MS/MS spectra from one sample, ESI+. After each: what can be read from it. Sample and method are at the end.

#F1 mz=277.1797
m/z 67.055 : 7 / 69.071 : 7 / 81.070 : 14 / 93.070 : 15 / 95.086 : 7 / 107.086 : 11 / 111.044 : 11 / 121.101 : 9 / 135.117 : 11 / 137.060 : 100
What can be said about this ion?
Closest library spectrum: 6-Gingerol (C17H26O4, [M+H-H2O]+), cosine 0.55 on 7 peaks; too weak to name it. No confident formula. Fragments with one fitting formula: 135.117 C10H15+, 121.101 C9H13+, 111.044 C6H7O2+, 107.086 C8H11+, 95.086 C7H11+, 93.070 C7H9+, 81.070 C6H9+. Eluted at 5.2 min.

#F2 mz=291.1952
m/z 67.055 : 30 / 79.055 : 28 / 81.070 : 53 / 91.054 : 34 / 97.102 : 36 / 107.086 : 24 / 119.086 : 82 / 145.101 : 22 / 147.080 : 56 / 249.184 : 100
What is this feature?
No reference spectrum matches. No confident formula. Fragments with one fitting formula: 145.101 C11H13+, 119.086 C9H11+, 107.086 C8H11+, 97.102 C7H13+, 91.054 C7H7+, 81.070 C6H9+, 79.055 C6H7+, 67.055 C5H7+. Eluted at 5.4 min.

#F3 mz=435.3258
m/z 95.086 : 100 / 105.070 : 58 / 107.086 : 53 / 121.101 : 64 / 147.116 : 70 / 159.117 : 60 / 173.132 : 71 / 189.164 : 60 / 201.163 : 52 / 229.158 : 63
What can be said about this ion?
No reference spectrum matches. No confident formula. Fragments with one fitting formula: 159.117 C12H15+, 121.101 C9H13+, 107.086 C8H11+, 105.070 C8H9+, 95.086 C7H11+. Eluted at 5.5 min.

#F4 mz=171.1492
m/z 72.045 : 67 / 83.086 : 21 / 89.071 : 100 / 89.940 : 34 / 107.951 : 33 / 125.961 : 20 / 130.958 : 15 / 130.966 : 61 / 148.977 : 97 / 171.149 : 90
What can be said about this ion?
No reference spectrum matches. No confident formula. Fragments with one fitting formula: 89.071 C3H9N2O+, 83.086 C6H11+, 72.045 C3H6NO+. Eluted at 5.2 min.

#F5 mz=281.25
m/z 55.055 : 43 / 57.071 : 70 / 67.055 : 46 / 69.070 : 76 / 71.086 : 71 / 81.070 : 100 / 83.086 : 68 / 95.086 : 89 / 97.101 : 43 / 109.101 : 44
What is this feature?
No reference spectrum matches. No confident formula. Fragments with one fitting formula: 81.070 C6H9+, 71.086 C5H11+, 69.070 C5H9+. Eluted at 5.4 min.

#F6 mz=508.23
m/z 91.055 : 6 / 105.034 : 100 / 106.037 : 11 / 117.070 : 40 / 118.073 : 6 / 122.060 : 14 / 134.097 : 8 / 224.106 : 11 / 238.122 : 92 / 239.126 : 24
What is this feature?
[M+H]+ of C32H30N2O4, probably Asperphenamate, O=C(NC(COC(=O)C(Cc1ccccc1)NC(=O)c1ccccc1)Cc1ccccc1)c1ccccc1. The selected precursor is its M+1 isotope peak. Eluted at 5.4 min.

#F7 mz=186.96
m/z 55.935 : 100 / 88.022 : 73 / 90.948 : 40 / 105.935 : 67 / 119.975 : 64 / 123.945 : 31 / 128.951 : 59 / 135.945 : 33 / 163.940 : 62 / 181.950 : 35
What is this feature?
Likely inorganic or metal-containing ion. Eluted at 5.2 min.

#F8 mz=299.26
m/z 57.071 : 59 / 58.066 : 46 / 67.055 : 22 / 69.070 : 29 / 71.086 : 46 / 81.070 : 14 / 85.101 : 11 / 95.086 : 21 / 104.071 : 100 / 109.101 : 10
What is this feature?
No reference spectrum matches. No confident formula. Fragments with one fitting formula: 109.101 C8H13+, 95.086 C7H11+, 85.101 C6H13+, 81.070 C6H9+, 69.070 C5H9+, 67.055 C5H7+. Eluted at 5.4 min.

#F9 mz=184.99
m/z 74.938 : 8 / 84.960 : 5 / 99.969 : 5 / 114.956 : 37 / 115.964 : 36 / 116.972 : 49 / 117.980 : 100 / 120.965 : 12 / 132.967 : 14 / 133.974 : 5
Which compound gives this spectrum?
Likely inorganic or metal-containing ion. Eluted at 5.2 min.

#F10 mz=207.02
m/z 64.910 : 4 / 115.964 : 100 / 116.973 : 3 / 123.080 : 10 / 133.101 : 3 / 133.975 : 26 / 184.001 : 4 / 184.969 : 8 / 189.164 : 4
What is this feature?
Likely inorganic or metal-containing ion. A better scan would help confirm this. Eluted at 5.4 min.

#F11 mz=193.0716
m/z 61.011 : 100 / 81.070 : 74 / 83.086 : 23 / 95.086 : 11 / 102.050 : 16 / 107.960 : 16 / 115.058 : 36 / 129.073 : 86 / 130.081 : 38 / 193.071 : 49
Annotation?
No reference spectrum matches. No confident formula. Eluted at 5.2 min.

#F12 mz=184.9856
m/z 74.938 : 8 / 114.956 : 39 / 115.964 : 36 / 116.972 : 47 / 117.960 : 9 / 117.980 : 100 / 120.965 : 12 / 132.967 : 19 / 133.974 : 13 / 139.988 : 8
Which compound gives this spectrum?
Likely inorganic or metal-containing ion. Eluted at 5.4 min.

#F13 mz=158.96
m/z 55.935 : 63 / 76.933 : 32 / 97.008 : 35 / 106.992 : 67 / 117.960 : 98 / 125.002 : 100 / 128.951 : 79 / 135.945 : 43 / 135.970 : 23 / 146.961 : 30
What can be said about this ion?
Probably not a sample metabolite as such: calcium adduct ion, CaC4H2NO2Na+. Eluted at 5.1 min.

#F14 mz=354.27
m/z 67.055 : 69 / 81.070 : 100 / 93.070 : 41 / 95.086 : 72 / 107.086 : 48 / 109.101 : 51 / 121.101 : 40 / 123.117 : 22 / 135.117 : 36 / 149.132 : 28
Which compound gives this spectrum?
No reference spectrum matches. No confident formula. Fragments with one fitting formula: 149.132 C11H17+, 135.117 C10H15+, 123.117 C9H15+, 121.101 C9H13+, 109.101 C8H13+, 107.086 C8H11+, 95.086 C7H11+, 93.070 C7H9+, 81.070 C6H9+. Eluted at 5.1 min.

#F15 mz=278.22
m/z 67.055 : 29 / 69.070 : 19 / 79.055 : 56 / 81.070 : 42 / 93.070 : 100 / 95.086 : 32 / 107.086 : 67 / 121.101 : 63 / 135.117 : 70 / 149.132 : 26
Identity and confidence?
Best ion formula, uncertain: C18H29O2+. Likely class: Fatty Acyls. The selected precursor is its M+1 isotope peak. Eluted at 5.3 min.

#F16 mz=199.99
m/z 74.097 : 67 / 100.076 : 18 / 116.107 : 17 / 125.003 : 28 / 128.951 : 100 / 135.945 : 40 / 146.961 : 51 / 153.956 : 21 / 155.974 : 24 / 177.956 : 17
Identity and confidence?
Probably not a sample metabolite as such: iron adduct ion, FeC4H13O3Cl+. Eluted at 5.4 min.

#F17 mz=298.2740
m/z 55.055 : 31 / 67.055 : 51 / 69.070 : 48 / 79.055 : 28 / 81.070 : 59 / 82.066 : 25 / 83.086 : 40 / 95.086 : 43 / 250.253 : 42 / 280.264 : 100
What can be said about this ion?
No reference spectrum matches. No confident formula. Fragments with one fitting formula: 95.086 C7H11+, 83.086 C6H11+, 82.066 C5H8N+, 79.055 C6H7+. Eluted at 5.1 min.

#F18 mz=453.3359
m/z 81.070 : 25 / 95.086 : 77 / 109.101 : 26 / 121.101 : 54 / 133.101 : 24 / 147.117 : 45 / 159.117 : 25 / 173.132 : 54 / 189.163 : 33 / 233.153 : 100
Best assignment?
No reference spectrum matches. No confident formula. Fragments with one fitting formula: 173.132 C13H17+, 159.117 C12H15+, 147.117 C11H15+, 133.101 C10H13+, 121.101 C9H13+, 109.101 C8H13+, 95.086 C7H11+, 81.070 C6H9+. Eluted at 5.5 min.

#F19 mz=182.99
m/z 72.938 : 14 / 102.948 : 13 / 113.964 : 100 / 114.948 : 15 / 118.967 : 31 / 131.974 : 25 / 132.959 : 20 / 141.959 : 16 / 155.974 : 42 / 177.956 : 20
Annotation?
Likely inorganic or metal-containing ion. Eluted at 5.0 min.

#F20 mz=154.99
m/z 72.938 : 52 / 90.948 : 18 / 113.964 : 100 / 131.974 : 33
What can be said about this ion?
Likely inorganic or metal-containing ion. Eluted at 5.2 min.

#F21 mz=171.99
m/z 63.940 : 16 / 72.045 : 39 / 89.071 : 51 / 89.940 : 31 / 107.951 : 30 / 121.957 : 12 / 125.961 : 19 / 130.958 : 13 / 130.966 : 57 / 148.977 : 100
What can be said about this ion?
Likely inorganic or metal-containing ion. Eluted at 5.1 min.

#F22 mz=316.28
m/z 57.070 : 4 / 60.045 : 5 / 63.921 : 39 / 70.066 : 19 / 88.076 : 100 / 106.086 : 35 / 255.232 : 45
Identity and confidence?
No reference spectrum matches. No confident formula. Fragments with one fitting formula: 106.086 C4H12NO2+, 88.076 C4H10NO+, 70.066 C4H8N+, 60.045 C2H6NO+. Eluted at 5.3 min.

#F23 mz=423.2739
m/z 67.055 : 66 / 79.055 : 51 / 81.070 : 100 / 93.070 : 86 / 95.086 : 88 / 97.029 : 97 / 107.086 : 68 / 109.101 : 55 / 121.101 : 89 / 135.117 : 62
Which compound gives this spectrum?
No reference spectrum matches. No confident formula. Fragments with one fitting formula: 135.117 C10H15+, 121.101 C9H13+, 109.101 C8H13+, 107.086 C8H11+, 97.029 C5H5O2+, 95.086 C7H11+, 93.070 C7H9+, 81.070 C6H9+, 79.055 C6H7+. Eluted at 5.5 min.

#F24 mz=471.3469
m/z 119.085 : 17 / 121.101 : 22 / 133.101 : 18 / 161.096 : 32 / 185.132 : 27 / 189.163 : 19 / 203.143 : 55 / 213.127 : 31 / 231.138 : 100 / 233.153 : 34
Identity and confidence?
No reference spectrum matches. No confident formula. Fragments with one fitting formula: 133.101 C10H13+, 121.101 C9H13+, 119.085 C9H11+. Eluted at 5.4 min.

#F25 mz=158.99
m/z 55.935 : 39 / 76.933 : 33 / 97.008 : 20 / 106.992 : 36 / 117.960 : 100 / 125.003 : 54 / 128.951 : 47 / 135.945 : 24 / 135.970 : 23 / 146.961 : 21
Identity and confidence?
Likely inorganic or metal-containing ion. Eluted at 5.4 min.

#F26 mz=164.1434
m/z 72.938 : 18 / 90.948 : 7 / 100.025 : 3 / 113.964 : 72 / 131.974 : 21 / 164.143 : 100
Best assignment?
Likely inorganic or metal-containing ion. Eluted at 5.3 min.

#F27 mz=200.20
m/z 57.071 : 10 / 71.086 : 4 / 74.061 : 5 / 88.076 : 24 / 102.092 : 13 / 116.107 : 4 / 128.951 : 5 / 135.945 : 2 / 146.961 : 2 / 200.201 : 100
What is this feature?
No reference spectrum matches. No confident formula. Fragments with one fitting formula: 116.107 C6H14NO+, 102.092 C5H12NO+, 88.076 C4H10NO+, 74.061 C3H8NO+, 71.086 C5H11+. Eluted at 5.4 min.

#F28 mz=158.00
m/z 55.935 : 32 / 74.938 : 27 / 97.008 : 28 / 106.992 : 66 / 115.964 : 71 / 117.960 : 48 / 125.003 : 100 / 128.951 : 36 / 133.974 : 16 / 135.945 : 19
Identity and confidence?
Likely inorganic or metal-containing ion. A better scan would help confirm this. Eluted at 5.1 min.

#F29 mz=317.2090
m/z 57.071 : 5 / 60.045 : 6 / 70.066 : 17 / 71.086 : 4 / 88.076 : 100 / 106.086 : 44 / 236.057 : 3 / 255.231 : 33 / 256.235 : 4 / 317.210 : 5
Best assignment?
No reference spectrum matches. No confident formula. Fragments with one fitting formula: 106.086 C4H12NO2+, 88.076 C4H10NO+, 70.066 C4H8N+, 60.045 C2H6NO+. Eluted at 5.3 min.

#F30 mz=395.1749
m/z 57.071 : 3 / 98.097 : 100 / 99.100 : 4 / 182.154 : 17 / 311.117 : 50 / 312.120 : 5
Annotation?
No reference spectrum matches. No confident formula. Fragments with one fitting formula: 98.097 C6H12N+. Eluted at 5.1 min.

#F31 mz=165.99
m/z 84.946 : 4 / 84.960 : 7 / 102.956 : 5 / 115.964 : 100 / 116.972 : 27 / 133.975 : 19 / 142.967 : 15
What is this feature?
Likely inorganic or metal-containing ion. Eluted at 5.2 min.

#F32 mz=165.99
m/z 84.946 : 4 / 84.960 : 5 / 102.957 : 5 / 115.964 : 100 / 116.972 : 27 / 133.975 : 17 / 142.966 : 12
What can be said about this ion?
Likely inorganic or metal-containing ion. Eluted at 5.6 min.

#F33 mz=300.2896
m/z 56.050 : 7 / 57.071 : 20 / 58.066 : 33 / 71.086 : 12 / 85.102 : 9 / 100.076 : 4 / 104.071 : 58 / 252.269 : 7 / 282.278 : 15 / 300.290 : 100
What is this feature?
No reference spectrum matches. No confident formula. Fragments with one fitting formula: 104.071 C4H10NO2+, 100.076 C5H10NO+, 85.102 C6H13+, 71.086 C5H11+. Eluted at 5.3 min.

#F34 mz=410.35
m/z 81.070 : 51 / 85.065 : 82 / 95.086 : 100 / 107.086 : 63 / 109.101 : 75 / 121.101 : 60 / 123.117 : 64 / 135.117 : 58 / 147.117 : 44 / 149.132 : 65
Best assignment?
Composition C29H45O+; not identified further. The selected precursor is its M+1 isotope peak. Eluted at 5.6 min.

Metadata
Source: Euphorbiaceae
Mass spectrometer: Q-Exactive Plus
Preparation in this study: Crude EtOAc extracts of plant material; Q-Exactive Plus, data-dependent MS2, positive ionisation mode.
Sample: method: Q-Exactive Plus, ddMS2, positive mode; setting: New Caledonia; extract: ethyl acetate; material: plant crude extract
Dataset: New Caledonian Euphorbiaceae part1
Tags: euphorbiaceae, new-caledonia
